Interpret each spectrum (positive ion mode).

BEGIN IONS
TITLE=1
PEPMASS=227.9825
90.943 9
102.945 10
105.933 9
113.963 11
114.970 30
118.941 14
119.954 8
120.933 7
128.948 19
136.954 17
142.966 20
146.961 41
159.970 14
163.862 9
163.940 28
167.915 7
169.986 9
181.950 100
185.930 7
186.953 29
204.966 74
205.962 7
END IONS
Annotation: Likely inorganic or metal-containing ion. Estimated probability 0.80. Elutes at 660 s.

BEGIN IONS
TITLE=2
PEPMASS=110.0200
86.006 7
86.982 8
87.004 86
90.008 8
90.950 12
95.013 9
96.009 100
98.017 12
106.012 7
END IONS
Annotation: Likely magnesium adduct ion: MgC2H4N3O+. A better scan would help confirm this. Estimated probability 0.90. Elutes at 662 s.

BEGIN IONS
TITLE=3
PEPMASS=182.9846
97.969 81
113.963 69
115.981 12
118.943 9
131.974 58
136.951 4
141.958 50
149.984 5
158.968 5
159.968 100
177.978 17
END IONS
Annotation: Likely inorganic or metal-containing ion. Estimated probability 0.80. Elutes at 663 s.

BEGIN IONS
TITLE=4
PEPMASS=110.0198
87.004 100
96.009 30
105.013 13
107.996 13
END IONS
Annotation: Likely magnesium adduct ion: MgC2H4N3O+. A better scan would help confirm this. Estimated probability 0.90. Elutes at 664 s.

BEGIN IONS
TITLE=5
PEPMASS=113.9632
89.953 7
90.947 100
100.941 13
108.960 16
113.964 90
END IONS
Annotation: Likely iron adduct ion: FeC2H4NO+. A better scan would help confirm this. Estimated probability 0.95. Elutes at 666 s.

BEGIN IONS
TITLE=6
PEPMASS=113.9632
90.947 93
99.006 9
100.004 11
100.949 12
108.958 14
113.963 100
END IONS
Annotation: Likely inorganic or metal-containing ion. Estimated probability 0.65. Elutes at 667 s.

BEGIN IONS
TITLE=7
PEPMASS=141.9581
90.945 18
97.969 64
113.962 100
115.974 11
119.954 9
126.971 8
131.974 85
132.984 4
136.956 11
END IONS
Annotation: Likely inorganic or metal-containing ion. Estimated probability 0.80. Elutes at 669 s.

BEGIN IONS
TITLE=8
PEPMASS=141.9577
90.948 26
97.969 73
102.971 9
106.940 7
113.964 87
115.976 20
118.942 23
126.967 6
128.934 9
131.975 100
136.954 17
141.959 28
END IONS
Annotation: Likely inorganic or metal-containing ion. Estimated probability 0.80. Elutes at 670 s.

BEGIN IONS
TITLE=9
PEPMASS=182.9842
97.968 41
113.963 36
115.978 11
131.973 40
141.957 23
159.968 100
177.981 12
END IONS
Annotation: Likely inorganic or metal-containing ion. Estimated probability 0.80. Elutes at 671 s.

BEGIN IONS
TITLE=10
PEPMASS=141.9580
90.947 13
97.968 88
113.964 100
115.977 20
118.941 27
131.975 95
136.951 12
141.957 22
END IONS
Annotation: Likely inorganic or metal-containing ion. Estimated probability 0.80. Elutes at 671 s.

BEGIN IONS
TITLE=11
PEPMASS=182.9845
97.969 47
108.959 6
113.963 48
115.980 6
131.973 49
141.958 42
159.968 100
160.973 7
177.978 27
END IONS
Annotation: Likely inorganic or metal-containing ion. Estimated probability 0.80. Elutes at 672 s.

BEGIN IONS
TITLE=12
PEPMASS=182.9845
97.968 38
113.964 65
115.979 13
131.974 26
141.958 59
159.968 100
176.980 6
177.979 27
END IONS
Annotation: Likely inorganic or metal-containing ion. Estimated probability 0.80. Elutes at 673 s.

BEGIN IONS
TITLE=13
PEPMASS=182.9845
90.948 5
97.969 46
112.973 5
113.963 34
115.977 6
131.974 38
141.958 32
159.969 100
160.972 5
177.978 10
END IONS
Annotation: Likely inorganic or metal-containing ion. Estimated probability 0.80. Elutes at 674 s.

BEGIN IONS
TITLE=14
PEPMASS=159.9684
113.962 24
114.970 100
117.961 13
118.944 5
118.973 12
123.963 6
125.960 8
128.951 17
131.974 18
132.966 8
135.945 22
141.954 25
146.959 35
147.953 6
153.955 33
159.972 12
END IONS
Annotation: Likely inorganic or metal-containing ion. Estimated probability 0.80. Elutes at 681 s.

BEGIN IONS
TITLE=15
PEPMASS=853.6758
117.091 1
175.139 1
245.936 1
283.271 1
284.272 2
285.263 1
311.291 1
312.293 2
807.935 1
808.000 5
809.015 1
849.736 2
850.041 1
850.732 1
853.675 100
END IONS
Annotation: Best ion formula, uncertain: C48H94NaO10+. Another ion of the same compound would help confirm this. Elutes at 719 s.

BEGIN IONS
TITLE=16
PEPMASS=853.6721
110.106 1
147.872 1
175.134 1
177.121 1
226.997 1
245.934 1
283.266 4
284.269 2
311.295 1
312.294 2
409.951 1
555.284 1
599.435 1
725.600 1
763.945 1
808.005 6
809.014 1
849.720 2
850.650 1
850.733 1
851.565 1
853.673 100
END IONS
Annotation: Best ion formula, uncertain: C48H94NaO10+. Another ion of the same compound would help confirm this. Elutes at 721 s.

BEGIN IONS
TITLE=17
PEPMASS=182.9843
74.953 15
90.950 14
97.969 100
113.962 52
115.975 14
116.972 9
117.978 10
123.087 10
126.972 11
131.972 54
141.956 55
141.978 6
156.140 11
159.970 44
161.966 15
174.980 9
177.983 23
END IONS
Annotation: Likely inorganic or metal-containing ion. Estimated probability 0.80. Elutes at 754 s.

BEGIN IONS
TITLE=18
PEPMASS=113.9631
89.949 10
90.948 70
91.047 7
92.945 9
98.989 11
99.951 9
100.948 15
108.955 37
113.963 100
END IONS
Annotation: Likely inorganic or metal-containing ion. A better scan would help confirm this. Estimated probability 0.78. Elutes at 755 s.

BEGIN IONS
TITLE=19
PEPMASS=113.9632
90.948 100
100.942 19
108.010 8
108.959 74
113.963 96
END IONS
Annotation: Likely iron adduct ion: FeC2H4NO+. A better scan would help confirm this. Estimated probability 0.94. Elutes at 756 s.

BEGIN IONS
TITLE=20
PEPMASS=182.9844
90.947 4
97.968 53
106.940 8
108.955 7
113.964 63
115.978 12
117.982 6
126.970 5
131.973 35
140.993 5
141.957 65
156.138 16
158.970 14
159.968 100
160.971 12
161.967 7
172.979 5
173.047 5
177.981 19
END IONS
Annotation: Likely inorganic or metal-containing ion. Estimated probability 0.80. Elutes at 757 s.

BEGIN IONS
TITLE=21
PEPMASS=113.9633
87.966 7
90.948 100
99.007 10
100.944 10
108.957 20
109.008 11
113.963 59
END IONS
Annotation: Likely inorganic or metal-containing ion. Estimated probability 0.80. Elutes at 757 s.

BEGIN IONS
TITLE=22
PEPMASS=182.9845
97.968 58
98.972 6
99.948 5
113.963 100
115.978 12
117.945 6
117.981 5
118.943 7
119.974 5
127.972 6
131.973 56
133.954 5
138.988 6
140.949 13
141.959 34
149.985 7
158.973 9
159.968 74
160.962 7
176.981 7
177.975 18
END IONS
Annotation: Likely inorganic or metal-containing ion. Estimated probability 0.80. Elutes at 758 s.

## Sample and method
Organism or sample type: Homo sapiens
MS platform: maXis
Preparation in this study: Fecal swab heads extracted with 90% ethanol-water, sonicated, dried and resuspended; reverse-phase C18 UHPLC on Bruker Impact HD qTOF, positive ESI, data-dependent MS/MS.
Extract: 90% ethanol-water
Material: feces (swab extract)
Study: AMG Veg 500 09222016
